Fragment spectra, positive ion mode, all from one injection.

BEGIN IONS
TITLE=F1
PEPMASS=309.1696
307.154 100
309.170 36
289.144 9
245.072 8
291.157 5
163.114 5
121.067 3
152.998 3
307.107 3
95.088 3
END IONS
Likely formula C15H26O5 ([M+Na]+, ion C15H26NaO5+). Elutes at 215 s.

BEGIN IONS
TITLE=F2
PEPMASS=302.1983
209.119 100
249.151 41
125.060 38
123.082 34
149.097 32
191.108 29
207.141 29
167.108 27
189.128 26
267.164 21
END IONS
Best ion formula, uncertain: C15H28NO5+. This ion alone may not settle the call. (p = 0.55). Elutes at 215 s.
Annotated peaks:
- 123.082: C8H11O+
- 125.060: C7H9O2+
- 149.097: C10H13O+
- 167.108: C10H15O2+
- 189.128: C13H17O+
- 191.108: C12H15O2+
- 207.141: C13H19O2+
- 209.119: C12H17O3+
- 249.151: C15H21O3+

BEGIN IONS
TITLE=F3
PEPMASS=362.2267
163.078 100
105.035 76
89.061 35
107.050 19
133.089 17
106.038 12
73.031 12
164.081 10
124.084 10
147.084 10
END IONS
By mass alone: 89.061 C4H9O2+. Elutes at 216 s.

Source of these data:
Organism: Homo sapiens
Mass spectrometer: maXis
Preparation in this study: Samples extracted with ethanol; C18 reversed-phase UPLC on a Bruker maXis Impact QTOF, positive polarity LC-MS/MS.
Material: feces
Method: C18 RP-UPLC maXis Impact positive mode
Clinical group: healthy late preterm infant
MassIVE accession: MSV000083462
